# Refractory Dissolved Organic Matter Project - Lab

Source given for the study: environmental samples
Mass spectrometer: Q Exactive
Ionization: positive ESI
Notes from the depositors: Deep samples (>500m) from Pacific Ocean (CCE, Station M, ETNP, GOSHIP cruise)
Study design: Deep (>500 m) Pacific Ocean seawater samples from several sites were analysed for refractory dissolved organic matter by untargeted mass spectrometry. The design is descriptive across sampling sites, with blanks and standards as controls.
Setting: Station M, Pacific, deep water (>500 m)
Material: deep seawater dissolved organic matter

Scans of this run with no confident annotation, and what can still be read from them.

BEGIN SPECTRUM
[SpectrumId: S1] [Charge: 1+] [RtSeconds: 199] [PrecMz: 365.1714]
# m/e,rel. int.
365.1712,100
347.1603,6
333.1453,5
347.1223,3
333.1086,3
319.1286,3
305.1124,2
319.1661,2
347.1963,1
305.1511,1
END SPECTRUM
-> Tentative composition C18H25N2O6+. This scan alone may not settle the call.

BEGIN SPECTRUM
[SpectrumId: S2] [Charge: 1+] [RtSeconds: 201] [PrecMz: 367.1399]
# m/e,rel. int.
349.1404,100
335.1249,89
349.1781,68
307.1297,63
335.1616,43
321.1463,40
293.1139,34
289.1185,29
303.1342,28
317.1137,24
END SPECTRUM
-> Likely metal adduct ion. Confidence 0.51.

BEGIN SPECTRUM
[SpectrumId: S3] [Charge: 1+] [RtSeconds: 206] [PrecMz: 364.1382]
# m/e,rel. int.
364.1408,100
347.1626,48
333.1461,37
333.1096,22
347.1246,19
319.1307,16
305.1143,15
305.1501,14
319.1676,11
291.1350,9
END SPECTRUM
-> Ion formula C18H22NO7+; adduct and structure open. This scan alone may not settle the call.

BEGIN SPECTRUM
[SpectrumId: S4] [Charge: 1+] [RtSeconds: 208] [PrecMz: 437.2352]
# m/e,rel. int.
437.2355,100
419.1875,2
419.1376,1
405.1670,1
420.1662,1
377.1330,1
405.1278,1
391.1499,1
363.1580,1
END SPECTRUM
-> Ion formula C18H38NaO10+; adduct and structure open. Another ion of the same compound would help confirm this.

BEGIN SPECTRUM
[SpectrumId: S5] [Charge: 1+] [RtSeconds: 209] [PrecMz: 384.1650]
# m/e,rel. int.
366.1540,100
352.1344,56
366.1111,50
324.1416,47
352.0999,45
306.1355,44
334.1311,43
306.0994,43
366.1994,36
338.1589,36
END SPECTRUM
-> Tentative composition C18H26NO8+.

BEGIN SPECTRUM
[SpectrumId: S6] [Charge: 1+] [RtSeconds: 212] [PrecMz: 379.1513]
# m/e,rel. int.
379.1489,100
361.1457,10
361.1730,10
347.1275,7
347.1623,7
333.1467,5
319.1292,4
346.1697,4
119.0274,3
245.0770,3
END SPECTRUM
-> Tentative composition C21H24NaO5+. This scan alone may not settle the call.

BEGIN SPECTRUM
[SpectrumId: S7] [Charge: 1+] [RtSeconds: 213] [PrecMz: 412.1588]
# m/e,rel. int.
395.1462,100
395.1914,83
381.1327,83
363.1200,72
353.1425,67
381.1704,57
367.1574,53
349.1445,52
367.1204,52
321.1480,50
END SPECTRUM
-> Formula: undetermined. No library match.

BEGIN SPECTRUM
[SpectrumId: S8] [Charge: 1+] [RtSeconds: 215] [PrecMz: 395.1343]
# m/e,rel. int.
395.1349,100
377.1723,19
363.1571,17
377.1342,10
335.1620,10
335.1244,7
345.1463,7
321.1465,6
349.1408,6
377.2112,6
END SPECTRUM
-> Tentative composition C19H23O9+. This scan alone may not settle the call.

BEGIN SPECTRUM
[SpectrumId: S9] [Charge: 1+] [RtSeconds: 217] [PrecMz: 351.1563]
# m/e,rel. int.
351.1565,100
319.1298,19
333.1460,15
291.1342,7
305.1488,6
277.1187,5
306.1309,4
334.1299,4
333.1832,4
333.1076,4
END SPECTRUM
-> Likely metal adduct ion. Confidence 0.54.

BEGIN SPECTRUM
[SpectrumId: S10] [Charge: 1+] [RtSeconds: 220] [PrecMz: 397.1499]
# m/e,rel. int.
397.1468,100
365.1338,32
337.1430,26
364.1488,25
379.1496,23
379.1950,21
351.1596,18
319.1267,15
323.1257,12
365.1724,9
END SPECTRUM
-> Likely metal adduct ion. Confidence 0.71.

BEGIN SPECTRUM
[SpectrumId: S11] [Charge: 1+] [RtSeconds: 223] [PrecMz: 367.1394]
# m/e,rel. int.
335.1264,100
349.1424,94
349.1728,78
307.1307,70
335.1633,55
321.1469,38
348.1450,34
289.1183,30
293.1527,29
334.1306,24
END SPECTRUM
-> Likely metal adduct ion. Confidence 0.51.

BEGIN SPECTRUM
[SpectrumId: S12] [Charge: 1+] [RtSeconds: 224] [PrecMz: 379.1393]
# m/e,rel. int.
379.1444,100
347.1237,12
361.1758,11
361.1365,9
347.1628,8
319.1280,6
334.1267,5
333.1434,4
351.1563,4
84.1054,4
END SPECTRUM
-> Tentative composition C19H23O8+. This scan alone may not settle the call.

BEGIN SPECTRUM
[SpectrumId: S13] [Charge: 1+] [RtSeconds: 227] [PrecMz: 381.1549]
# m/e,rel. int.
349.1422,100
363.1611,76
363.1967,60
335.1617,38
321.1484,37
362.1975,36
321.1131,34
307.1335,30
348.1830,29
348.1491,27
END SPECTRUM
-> Tentative composition C19H25O8+. This scan alone may not settle the call.

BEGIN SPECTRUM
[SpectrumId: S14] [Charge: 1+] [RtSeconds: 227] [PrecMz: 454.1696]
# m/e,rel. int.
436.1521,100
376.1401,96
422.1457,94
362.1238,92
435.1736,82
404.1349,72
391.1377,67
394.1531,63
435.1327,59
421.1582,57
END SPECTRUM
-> Tentative composition C21H28NO10+. Another ion of the same compound would help confirm this.

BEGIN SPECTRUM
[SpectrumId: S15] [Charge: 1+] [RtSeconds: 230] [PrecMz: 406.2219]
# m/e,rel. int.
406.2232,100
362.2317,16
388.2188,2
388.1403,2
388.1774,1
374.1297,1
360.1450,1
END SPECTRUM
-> Tentative composition C22H32NO6+. Confidence 0.72.
Annotated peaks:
  362.2317 C21H32NO4+
  406.2232 precursor

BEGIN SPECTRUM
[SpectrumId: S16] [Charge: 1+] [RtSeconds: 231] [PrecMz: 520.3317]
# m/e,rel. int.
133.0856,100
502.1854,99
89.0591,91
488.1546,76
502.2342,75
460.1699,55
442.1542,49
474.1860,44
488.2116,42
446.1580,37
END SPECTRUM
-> Tentative composition C22H50NO12+. Much of the strong signal is not assigned to this ion.

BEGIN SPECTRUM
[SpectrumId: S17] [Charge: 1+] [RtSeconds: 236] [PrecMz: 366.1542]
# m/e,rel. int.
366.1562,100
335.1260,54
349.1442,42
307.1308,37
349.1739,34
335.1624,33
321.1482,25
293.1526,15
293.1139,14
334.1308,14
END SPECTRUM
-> Reads as calcium adduct ion (CaC15H29NO5Na+). Confidence 0.69.

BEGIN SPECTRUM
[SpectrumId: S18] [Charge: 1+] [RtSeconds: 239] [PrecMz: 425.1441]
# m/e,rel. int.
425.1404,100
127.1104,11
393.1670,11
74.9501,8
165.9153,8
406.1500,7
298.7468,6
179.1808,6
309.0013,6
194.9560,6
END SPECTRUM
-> Tentative composition C20H25O10+. This scan alone may not settle the call.

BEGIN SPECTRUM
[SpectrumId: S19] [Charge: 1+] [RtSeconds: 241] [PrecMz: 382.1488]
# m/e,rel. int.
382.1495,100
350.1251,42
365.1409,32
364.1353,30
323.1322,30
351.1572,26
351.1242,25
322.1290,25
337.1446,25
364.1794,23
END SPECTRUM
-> Tentative composition C18H24NO8+. This scan alone may not settle the call.

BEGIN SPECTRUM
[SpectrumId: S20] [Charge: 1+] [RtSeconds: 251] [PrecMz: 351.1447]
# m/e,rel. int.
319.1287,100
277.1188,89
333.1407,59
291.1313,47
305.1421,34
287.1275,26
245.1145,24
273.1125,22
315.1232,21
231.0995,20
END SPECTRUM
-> Precursor loses 2 H2O to 315.1232, CH2O2 + H2O to 287.1275. Formula: undetermined. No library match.

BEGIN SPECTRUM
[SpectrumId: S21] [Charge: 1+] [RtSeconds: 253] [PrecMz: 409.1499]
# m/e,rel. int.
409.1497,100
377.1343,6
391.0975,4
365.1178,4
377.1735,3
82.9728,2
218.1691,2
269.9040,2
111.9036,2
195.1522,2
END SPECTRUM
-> Tentative composition C20H25O9+. This scan alone may not settle the call.

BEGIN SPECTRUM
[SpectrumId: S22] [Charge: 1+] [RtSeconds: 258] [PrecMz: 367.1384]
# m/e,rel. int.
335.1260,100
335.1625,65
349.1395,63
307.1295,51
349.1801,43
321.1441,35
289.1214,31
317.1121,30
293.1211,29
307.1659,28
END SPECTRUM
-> Ion formula C18H23O8+; adduct and structure open. This scan alone may not settle the call.

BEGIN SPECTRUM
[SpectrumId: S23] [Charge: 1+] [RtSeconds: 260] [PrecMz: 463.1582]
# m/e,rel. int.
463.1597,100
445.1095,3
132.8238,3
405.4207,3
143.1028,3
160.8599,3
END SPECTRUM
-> Tentative composition C23H27O10+. This scan alone may not settle the call.

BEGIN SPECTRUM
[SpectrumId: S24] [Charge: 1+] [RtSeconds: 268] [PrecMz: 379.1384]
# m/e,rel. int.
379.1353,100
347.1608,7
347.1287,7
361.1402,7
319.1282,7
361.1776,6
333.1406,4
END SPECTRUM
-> Ion formula C19H23O8+; adduct and structure open. This scan alone may not settle the call.

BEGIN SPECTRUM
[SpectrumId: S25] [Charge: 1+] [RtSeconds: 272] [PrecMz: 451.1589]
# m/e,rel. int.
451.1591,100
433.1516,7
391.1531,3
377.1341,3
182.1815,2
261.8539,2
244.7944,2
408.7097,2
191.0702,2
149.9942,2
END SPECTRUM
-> Ion formula C22H27O10+; adduct and structure open. This scan alone may not settle the call.

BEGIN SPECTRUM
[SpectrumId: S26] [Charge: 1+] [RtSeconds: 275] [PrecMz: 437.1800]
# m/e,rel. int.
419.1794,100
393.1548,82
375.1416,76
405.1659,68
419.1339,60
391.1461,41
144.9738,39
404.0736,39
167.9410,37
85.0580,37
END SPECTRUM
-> Tentative composition C22H29O9+. This scan alone may not settle the call.

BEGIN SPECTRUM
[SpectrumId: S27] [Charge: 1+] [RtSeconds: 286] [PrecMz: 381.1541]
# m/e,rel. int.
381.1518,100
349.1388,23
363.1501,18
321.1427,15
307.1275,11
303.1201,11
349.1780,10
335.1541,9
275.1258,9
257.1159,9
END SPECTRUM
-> Ion formula C19H25O8+; adduct and structure open. This scan alone may not settle the call.

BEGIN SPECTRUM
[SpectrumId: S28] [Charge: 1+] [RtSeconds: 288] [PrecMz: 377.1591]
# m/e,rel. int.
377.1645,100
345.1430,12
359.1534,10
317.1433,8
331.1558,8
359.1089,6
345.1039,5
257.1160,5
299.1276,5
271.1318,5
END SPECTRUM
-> Formula: undetermined. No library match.

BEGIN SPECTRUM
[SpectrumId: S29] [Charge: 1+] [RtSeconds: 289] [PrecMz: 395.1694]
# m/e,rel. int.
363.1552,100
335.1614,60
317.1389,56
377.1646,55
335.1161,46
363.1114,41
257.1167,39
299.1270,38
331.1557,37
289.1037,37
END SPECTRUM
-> Ion formula C20H27O8+; adduct and structure open. This scan alone may not settle the call.

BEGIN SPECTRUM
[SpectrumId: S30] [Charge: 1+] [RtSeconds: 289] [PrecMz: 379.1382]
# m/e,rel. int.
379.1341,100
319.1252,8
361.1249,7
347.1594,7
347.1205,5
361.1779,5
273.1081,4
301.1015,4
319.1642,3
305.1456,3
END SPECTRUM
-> Formula: undetermined. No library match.

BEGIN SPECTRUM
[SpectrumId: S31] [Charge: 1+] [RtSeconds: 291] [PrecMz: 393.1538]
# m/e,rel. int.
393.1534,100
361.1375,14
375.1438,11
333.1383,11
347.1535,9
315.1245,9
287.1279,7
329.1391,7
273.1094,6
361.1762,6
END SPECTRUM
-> Ion formula C20H25O8+; adduct and structure open. This scan alone may not settle the call.

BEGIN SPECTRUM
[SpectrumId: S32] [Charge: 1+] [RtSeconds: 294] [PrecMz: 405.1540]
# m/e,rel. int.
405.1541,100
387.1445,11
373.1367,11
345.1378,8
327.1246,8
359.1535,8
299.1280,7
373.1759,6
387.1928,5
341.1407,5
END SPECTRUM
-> Ion formula C21H25O8+; adduct and structure open. This scan alone may not settle the call.

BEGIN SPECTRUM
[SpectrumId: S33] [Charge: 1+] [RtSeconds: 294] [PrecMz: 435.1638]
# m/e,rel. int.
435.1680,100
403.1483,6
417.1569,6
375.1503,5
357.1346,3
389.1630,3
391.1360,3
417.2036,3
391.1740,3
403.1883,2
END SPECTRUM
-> Precursor loses CO2 to 391.1740. Formula: undetermined. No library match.

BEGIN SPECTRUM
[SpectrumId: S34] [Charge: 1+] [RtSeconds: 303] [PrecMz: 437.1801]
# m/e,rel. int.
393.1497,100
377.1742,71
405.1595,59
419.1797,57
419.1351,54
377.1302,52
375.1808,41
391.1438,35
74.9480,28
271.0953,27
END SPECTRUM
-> Tentative composition C22H29O9+. This scan alone may not settle the call.
